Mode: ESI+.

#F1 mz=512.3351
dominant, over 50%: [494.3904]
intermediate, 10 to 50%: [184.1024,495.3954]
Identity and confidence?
Ion formula C24H51NO8P+; adduct and structure open. A better scan would help confirm this. Much of the strong signal is not assigned to this ion. Observed at 6.7 min.

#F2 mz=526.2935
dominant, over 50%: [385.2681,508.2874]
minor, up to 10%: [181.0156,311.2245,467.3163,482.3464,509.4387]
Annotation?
Best ion formula, uncertain: C30H36N7O2+. A better scan would help confirm this. Observed at 6.7 min.

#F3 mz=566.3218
dominant, over 50%: [507.2495 [C25H41NaO7P+ loss of C3H9N]]
intermediate, 10 to 50%: [104.1071 [C5H14NO+],566.3234 [C28H50NNaO7P+ precursor]]
minor, up to 10%: [146.9823 [C2H5NaO4P+],383.2567]
What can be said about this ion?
Probably LPC 20:4, C28H50NO7P, as [M+Na]+. Observed at 6.7 min.

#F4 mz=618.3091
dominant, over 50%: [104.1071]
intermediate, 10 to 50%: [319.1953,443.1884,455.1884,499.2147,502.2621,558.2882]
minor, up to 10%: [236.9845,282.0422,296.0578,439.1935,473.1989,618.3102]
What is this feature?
Losses from the precursor: C2H4O2 to 558.2882. By mass alone: 104.1071 C5H14NO+. Commonly read as 104.1071 (choline), though other structures fit. Observed at 6.9 min.

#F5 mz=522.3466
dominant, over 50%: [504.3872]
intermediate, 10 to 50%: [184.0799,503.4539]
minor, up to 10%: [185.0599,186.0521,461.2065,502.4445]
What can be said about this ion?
Best ion formula, uncertain: C26H51NO7P+. The selected precursor is its M+2 isotope peak. Observed at 7.0 min.

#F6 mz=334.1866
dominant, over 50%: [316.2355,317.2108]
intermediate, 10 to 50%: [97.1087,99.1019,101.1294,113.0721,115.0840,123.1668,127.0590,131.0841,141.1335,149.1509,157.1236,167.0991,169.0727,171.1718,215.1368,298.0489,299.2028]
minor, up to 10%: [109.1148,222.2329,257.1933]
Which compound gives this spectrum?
Ion formula C15H28NO7+; adduct and structure open. A better scan would help confirm this. Much of the strong signal is not assigned to this ion. Observed at 7.1 min.

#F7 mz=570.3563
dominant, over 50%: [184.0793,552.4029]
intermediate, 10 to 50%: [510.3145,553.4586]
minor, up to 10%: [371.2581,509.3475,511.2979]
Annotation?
Best ion formula, uncertain: C30H53NO7P+. A better scan would help confirm this. Much of the strong signal is not assigned to this ion. Observed at 7.1 min.

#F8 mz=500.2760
dominant, over 50%: [457.2341 [C21H39NaO7P+ loss of C2H5N]]
intermediate, 10 to 50%: [439.2236 [C21H37NaO6P+ loss of C2H7NO]]
minor, up to 10%: [120.9664,145.9982,195.0035,337.2748 [C21H37O3+],377.2671]
Best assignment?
A weak lead: LPE 18:2, C23H44NO7P, [M+Na]+. Observed at 7.1 min.

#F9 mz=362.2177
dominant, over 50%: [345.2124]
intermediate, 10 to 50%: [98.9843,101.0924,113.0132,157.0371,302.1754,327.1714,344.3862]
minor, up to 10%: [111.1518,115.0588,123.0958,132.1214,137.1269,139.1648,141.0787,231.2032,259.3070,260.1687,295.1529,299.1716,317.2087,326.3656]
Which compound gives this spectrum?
Ion formula C17H32NO7+; adduct and structure open. A better scan would help confirm this. Observed at 7.2 min.

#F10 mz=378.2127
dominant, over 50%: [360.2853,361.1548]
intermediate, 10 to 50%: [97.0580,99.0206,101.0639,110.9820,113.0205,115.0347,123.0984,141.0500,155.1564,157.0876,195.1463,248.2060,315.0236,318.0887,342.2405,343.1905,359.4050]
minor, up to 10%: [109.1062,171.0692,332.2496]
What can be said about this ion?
Not annotated. Observed at 7.2 min.

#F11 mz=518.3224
dominant, over 50%: [146.9823 [C2H5NaO4P+],313.2749 [C19H37O3+],459.2500 [C21H41NaO7P+ loss of C3H9N]]
intermediate, 10 to 50%: [518.3234 [C24H50NNaO7P+ precursor]]
minor, up to 10%: [104.1072,335.2567]
What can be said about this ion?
A weak lead: LPC 16:0, C24H50NO7P, [M+Na]+. Observed at 7.3 min.

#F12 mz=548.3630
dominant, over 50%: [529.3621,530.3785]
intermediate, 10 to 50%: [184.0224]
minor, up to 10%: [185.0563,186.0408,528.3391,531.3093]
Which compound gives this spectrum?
Best ion formula, uncertain: C28H53NO7P+. The selected precursor is its M+2 isotope peak. Observed at 7.4 min.

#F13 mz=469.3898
dominant, over 50%: [415.3582 [C28H47O2+ loss of 3 H2O]]
intermediate, 10 to 50%: [104.1071,291.2327,397.3479 [C28H45O+ loss of H8O4],433.3688 [C28H49O3+ loss of 2 H2O]]
minor, up to 10%: [95.0854 [C7H11+],97.1011 [C7H13+],109.1013 [C8H13+],111.1170 [C8H15+],123.0421,123.1171 [C9H15+],133.1015 [C10H13+],135.1173 [C10H15+],147.1170 [C11H15+],149.1329 [C11H17+],153.1278 [C10H17O+],161.1329 [C12H17+],165.1279 [C11H17O+],175.1488 [C13H19+],245.2265 [C18H29+],263.2379 [C18H31O+],405.3731 [C27H49O2+ loss of CH2O2 + H2O]]
Best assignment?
Best ion formula, uncertain: C28H53O5+. Observed at 7.5 min.

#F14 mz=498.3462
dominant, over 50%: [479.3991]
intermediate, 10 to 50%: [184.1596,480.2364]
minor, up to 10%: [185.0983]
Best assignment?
Best ion formula, uncertain: C24H51NO7P+. The selected precursor is its M+2 isotope peak. Observed at 7.5 min.

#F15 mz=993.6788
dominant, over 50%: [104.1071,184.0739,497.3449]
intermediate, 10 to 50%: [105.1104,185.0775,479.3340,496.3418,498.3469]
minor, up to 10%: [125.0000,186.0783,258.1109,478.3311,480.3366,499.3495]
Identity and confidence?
Best ion formula, uncertain: C48H101N2O14P2+. The selected precursor is its M+2 isotope peak. Observed at 7.5 min.

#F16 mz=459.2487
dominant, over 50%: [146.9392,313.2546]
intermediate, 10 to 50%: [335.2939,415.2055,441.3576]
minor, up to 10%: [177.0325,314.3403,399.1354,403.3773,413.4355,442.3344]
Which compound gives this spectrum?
Best ion formula, uncertain: C21H41NaO7P+. A better scan would help confirm this. Observed at 7.6 min.

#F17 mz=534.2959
dominant, over 50%: [104.1070 [C5H14NO+]]
intermediate, 10 to 50%: [475.2226 [C21H41KO7P+ loss of C3H9N],534.2947 [C24H50KNO7P+ precursor]]
minor, up to 10%: [184.0737,198.0896,419.1881,478.2622]
Which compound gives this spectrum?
A weak lead: LPC 16:0, C24H50NO7P, [M+K]+. Observed at 7.7 min.

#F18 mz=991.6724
dominant, over 50%: [496.3770 [C25H55NO6P+]]
intermediate, 10 to 50%: [478.3779,599.4977 [C34H67N2O6+]]
minor, up to 10%: [497.0352,510.4138]
Annotation?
Ion formula C48H101N2O14P2+; adduct and structure open. A better scan would help confirm this. Observed at 7.7 min.

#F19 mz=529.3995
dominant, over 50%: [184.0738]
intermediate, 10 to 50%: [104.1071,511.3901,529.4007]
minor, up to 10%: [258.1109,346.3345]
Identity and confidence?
Losses from the precursor: H2O to 511.3901. By mass alone: 104.1071 C5H14NO+. Commonly read as 104.1071 (choline), though other structures fit. Candidate ion formulas, none certain: C25H58N2O7P+ (92% of fragment height). Observed at 7.7 min.

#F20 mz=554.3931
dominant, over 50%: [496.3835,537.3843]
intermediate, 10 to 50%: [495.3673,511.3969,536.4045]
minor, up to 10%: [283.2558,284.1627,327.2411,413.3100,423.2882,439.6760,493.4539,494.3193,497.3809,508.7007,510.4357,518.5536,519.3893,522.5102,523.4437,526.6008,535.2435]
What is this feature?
Best ion formula, uncertain: C26H57N3O7P+. A better scan would help confirm this. Observed at 7.7 min.

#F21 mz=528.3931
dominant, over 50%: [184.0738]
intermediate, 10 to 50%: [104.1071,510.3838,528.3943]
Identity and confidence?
Losses from the precursor: H2O to 510.3838. By mass alone: 104.1071 C5H14NO+. Commonly read as 104.1071 (choline), though other structures fit. Candidate ion formulas, none certain: C28H55N3O4P+ (90% of fragment height). Observed at 7.7 min.

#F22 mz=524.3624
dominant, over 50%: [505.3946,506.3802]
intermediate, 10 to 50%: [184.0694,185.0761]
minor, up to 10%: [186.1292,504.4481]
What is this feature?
Ion formula C26H53NO7P+; adduct and structure open. The selected precursor is its M+2 isotope peak. Observed at 7.8 min.

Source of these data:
Source: Homo sapiens
Instrument: LTQ Velos ETD
Study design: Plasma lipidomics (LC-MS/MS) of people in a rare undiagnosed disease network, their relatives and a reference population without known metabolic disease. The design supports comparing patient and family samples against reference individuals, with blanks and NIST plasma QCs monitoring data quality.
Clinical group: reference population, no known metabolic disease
Method: LC-MS/MS lipidomics positive mode
Material: blood plasma
Study: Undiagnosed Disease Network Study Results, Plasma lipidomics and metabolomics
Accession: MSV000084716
